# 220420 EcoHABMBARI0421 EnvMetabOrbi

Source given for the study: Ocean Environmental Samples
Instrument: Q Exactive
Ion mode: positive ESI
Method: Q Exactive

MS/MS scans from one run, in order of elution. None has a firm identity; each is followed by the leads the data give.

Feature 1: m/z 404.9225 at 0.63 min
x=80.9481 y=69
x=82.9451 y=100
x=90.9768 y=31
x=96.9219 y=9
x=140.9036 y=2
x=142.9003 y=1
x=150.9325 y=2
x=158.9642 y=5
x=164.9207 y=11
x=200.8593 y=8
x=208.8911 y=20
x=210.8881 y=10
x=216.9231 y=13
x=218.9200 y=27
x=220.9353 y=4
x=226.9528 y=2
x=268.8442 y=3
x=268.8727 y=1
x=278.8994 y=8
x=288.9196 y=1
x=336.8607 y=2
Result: Reads as inorganic or metal-containing ion.

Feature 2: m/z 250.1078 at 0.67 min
x=98.0602 y=3 (C5H8NO+)
x=126.0551 y=5 (C6H8NO2+)
x=130.0864 y=4 (C6H12NO2+)
x=140.0706 y=3 (C7H10NO2+)
x=158.0816 y=11 (C7H12NO3+ loss of C6H4O)
x=162.0912 y=3 (C10H12NO+ loss of C3H4O3)
x=176.1069 y=8 (C11H14NO+ loss of C2H2O3)
x=182.0813 y=4 (C9H12NO3+ loss of C4H4O)
x=190.0858 y=5 (C11H12NO2+ loss of C2H4O2)
x=190.1223 y=10
x=200.0916 y=4 (C9H14NO4+ loss of C4H2)
x=204.1019 y=9 (C12H14NO2+ loss of CH2O2)
x=204.1380 y=6
x=206.1171 y=6 (C12H16NO2+ loss of CO2)
x=218.1021 y=10
x=218.1190 y=4
x=232.0966 y=15 (C13H14NO3+ loss of H2O)
x=232.1160 y=13
x=232.1339 y=19
x=232.1522 y=8
x=232.1708 y=4
x=250.1077 y=100 (C13H16NO4+ (precursor))
Result: Ion formula probably C13H16NO4+.

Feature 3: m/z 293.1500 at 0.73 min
x=80.9481 y=6
x=82.9452 y=1
x=111.0440 y=1 (C6H7O2+)
x=136.0763 y=2 (C8H10NO+)
x=164.9207 y=6
x=224.8762 y=1
x=230.0811 y=1 (C13H12NO3+ loss of C2H9NO)
x=231.1135 y=2 (C13H15N2O2+ loss of C2H6O2)
x=231.1498 y=1 (C14H19N2O+ loss of CH2O3)
x=233.0922 y=1 (C12H13N2O3+ loss of C3H8O)
x=233.1296 y=2 (C13H17N2O2+ loss of C2H4O2)
x=247.1088 y=3 (C13H15N2O3+ loss of C2H6O)
x=247.1449 y=2 (C14H19N2O2+ loss of CH2O2)
x=248.0916 y=1 (C13H14NO4+ loss of C2H7N)
x=249.1225 y=2
x=249.1608 y=2 (C14H21N2O2+ loss of CO2)
x=261.1237 y=4 (C14H17N2O3+ loss of CH4O)
x=275.1030 y=7
x=275.1392 y=8 (C15H19N2O3+ loss of H2O)
x=276.0835 y=2
x=276.1272 y=1
x=293.1509 y=100 (C15H21N2O4+ (precursor))
Result: The ion is C15H21N2O4+. A better scan would help confirm this.

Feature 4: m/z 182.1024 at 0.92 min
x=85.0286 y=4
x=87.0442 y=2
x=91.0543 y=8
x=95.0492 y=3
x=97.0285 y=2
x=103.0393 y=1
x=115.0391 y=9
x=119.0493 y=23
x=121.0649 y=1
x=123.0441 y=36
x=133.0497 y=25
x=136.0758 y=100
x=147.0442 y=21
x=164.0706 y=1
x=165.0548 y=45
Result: C6H16NO5+; most likely C6H12O5 as [M+NH4]+. No structure assigned. Some main peaks are unassigned, so the spectrum may be mixed.

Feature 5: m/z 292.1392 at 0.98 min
x=84.0446 y=29 (C4H6NO+)
x=85.0286 y=25 (C4H5O2+)
x=87.0442 y=30 (C4H7O2+)
x=94.0653 y=22 (C6H8N+)
x=95.0493 y=23 (C6H7O+)
x=98.0602 y=38 (C5H8NO+)
x=110.0601 y=21 (C6H8NO+)
x=116.0707 y=89 (C5H10NO2+)
x=121.0286 y=21 (C7H5O2+)
x=124.0759 y=22 (C7H10NO+)
x=126.0552 y=100 (C6H8NO2+)
x=130.0864 y=69 (C6H12NO2+)
x=136.0760 y=24 (C8H10NO+)
x=156.0660 y=36 (C7H10NO3+)
x=215.1031 y=54
x=242.1037 y=37
x=242.1390 y=22
x=256.1187 y=27 (C12H18NO5+ loss of 2 H2O)
x=260.1105 y=41
x=260.1489 y=23
x=274.1276 y=69
x=275.1041 y=27
Result: C12H22NO7+; most likely C12H21NO7 as [M+H]+. No structure assigned.

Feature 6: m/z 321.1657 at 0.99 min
x=82.0653 y=28 (C5H8N+)
x=110.0602 y=36 (C6H8NO+)
x=116.0705 y=33 (C5H10NO2+)
x=124.0760 y=46 (C7H10NO+)
x=125.0601 y=36 (C7H9O2+)
x=126.0550 y=31 (C6H8NO2+)
x=128.0704 y=35 (C6H10NO2+)
x=134.0603 y=65 (C8H8NO+)
x=135.0445 y=48 (C8H7O2+)
x=152.0707 y=52 (C8H10NO2+)
x=160.0970 y=33 (C7H14NO3+)
x=166.0861 y=34 (C9H12NO2+)
x=167.0701 y=100 (C9H11O3+)
x=168.0659 y=30 (C8H10NO3+)
x=194.0814 y=51 (C10H12NO3+)
x=261.1460 y=31
x=277.1564 y=30
x=285.1465 y=66
x=289.1415 y=58
x=303.0977 y=54
x=303.1280 y=29
x=303.1594 y=95
Result: C13H25N2O7+; most likely C13H24N2O7 as [M+H]+. No structure assigned. A better scan would help confirm this.

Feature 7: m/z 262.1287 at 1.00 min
x=83.0495 y=23 (C5H7O+)
x=85.0287 y=47 (C4H5O2+)
x=95.0494 y=21 (C6H7O+)
x=98.0603 y=29 (C5H8NO+)
x=111.0439 y=35 (C6H7O2+)
x=124.0761 y=28 (C7H10NO+)
x=126.0551 y=38 (C6H8NO2+)
x=128.0706 y=21 (C6H10NO2+)
x=129.0546 y=20 (C6H9O3+)
x=134.0602 y=33 (C8H8NO+)
x=140.0706 y=27 (C7H10NO2+)
x=141.0547 y=19 (C7H9O3+)
x=148.0754 y=21 (C9H10NO+)
x=152.0706 y=26 (C8H10NO2+)
x=166.0867 y=22 (C9H12NO2+ loss of C2H8O4)
x=182.0815 y=26 (C9H12NO3+ loss of C2H8O3)
x=184.0968 y=60 (C9H14NO3+ loss of C2H6O3)
x=212.0921 y=25 (C10H14NO4+ loss of CH6O2)
x=216.1028 y=31
x=226.1073 y=38 (C11H16NO4+ loss of 2 H2O)
x=230.1016 y=21 (C10H16NO5+ loss of CH4O)
x=244.1163 y=100
Result: The ion is C11H20NO6+.

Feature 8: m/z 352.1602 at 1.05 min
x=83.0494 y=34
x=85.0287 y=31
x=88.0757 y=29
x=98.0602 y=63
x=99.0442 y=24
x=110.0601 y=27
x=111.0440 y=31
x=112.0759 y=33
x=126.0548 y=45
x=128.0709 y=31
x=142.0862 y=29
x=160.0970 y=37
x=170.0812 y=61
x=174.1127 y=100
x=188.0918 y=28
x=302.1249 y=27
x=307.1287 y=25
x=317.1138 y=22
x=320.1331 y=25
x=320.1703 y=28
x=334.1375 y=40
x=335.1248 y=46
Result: Precursor loses CH4O to 320.1331. Tentative formulas, best first: C14H26NO9+ (score 0.70, explains 77%). If C14H26NO9+: assigned ions: 188.0918 C8H14NO4+, 174.1127 C8H16NO3+, 170.0812 C8H12NO3+, 160.0970 C7H14NO3+, 111.0440 C6H7O2+, 99.0442 C5H7O2+, 85.0287 C4H5O2+, 83.0494 C5H7O+. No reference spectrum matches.

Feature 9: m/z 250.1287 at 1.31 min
x=84.0446 y=25 (C4H6NO+)
x=96.0444 y=16 (C5H6NO+)
x=98.0603 y=32 (C5H8NO+)
x=111.0442 y=54 (C6H7O2+)
x=113.0598 y=30 (C6H9O2+)
x=124.0758 y=17 (C7H10NO+)
x=126.0551 y=81 (C6H8NO2+)
x=128.0706 y=27 (C6H10NO2+)
x=138.0551 y=51 (C7H8NO2+)
x=140.0706 y=45 (C7H10NO2+)
x=141.0548 y=29 (C7H9O3+)
x=158.0813 y=36 (C7H12NO3+ loss of C3H8O3)
x=168.0655 y=41 (C8H10NO3+ loss of C2H10O3)
x=172.0986 y=19
x=182.0813 y=37 (C9H12NO3+ loss of CH8O3)
x=200.0924 y=31 (C9H14NO4+ loss of CH6O2)
x=204.1020 y=38
x=206.1174 y=22
x=218.1024 y=100 (C9H16NO5+ loss of CH4O)
x=232.0970 y=54
x=232.1173 y=41 (C10H18NO5+ loss of H2O)
x=232.1346 y=21
Result: C10H20NO6+; most likely C10H19NO6 as [M+H]+. No structure assigned. Class: Organooxygen compounds.

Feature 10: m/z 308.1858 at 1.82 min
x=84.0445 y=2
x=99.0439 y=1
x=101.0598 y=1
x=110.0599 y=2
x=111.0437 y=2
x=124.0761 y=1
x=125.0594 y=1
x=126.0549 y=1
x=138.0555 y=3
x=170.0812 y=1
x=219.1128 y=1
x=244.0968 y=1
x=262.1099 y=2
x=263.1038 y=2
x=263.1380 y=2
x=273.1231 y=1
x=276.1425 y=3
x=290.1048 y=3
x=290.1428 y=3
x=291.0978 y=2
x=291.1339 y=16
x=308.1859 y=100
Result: Ion formula probably C17H26NO4+.

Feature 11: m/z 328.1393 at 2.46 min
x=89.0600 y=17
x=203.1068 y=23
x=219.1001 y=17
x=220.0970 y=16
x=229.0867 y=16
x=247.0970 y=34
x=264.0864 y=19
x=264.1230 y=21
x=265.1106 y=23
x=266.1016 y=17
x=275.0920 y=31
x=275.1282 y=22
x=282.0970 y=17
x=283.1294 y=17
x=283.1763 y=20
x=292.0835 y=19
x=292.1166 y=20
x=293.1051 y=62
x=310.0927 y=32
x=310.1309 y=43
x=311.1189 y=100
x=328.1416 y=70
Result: Precursor loses C2H6O to 282.0970, CH2O2 + H2O to 264.1230. Small ions: 89.0600 C4H9O2+. Often a marker: 89.0600 (polyethylene glycol unit); isomers are possible. No formula scored well. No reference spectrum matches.

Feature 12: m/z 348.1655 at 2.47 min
x=99.0806 y=49 (C6H11O+)
x=177.0913 y=21 (C11H13O2+)
x=179.0707 y=24 (C10H11O3+)
x=207.0655 y=29
x=221.0809 y=37 (C12H13O4+)
x=225.0751 y=24
x=239.0909 y=30 (C12H15O5+)
x=249.0758 y=41 (C13H13O5+ loss of C2H13NO3)
x=249.1129 y=33 (C14H17O4+ loss of CH9NO4)
x=267.0867 y=84 (C13H15O6+ loss of C2H11NO2)
x=267.1227 y=26 (C14H19O5+ loss of CH7NO3)
x=271.0812 y=35 (C12H15O7+ loss of C3H11NO)
x=277.1071 y=35 (C15H17O5+ loss of H9NO3)
x=285.0963 y=66 (C13H17O7+ loss of C2H9NO)
x=295.0815 y=65
x=295.1174 y=51 (C15H19O6+ loss of 2 H2O + NH3)
x=313.0917 y=100
x=313.1267 y=41
x=316.1382 y=40
x=330.1417 y=34
x=331.0943 y=27
x=331.1365 y=28
Result: C15H26NO8+; most likely C15H22O8 as [M+NH4]+. No structure assigned.

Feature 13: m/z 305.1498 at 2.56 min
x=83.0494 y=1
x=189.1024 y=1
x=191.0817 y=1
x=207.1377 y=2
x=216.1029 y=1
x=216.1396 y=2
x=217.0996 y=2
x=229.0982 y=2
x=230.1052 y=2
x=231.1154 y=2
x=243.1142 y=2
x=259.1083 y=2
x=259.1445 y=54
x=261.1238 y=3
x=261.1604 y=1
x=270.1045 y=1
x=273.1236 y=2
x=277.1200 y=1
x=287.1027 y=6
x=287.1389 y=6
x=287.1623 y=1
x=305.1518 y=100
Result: Precursor loses H2O to 287.1389, CH2O2 to 259.1445. Tentative formulas, best first: C16H21N2O4+ (score 0.94, explains 60%). The first would be C16H20N2O4 as [M+H]+. If C16H21N2O4+: fragments: 287.1389 C16H19N2O3+, 273.1236 C15H17N2O3+, 261.1238 C14H17N2O3+, 259.1445 C15H19N2O2+. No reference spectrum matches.

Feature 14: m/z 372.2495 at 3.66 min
x=100.1121 y=13 (C6H14N+)
x=111.0441 y=10 (C6H7O2+)
x=128.0707 y=16 (C6H10NO2+)
x=182.1541 y=25 (C11H20NO+)
x=210.1490 y=100 (C12H20NO2+)
x=227.1755 y=11 (C12H23N2O2+)
x=228.1597 y=18 (C12H22NO3+)
x=245.1178 y=11
x=273.1125 y=18
x=291.1230 y=25
x=301.1074 y=11
x=309.0973 y=10
x=309.1338 y=13
x=319.1178 y=28
x=337.0918 y=14
x=337.1288 y=42
x=337.2128 y=33 (C18H29N2O4+ loss of H2O + NH3)
x=354.2387 y=15 (C18H32N3O4+ loss of H2O)
x=355.1022 y=9
x=355.1396 y=23
x=355.2209 y=16
x=372.2521 y=11 (C18H34N3O5+ (precursor))
Result: C18H34N3O5+; most likely C18H33N3O5 as [M+H]+. No structure assigned.

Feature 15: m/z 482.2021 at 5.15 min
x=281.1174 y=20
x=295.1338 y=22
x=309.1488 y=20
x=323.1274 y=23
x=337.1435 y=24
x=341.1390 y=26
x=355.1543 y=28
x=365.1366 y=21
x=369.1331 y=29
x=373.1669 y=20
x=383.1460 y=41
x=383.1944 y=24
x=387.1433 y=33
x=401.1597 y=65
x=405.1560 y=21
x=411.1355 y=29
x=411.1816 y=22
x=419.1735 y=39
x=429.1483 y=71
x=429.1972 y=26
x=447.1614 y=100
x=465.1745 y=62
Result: The ion is C23H32NO10+.
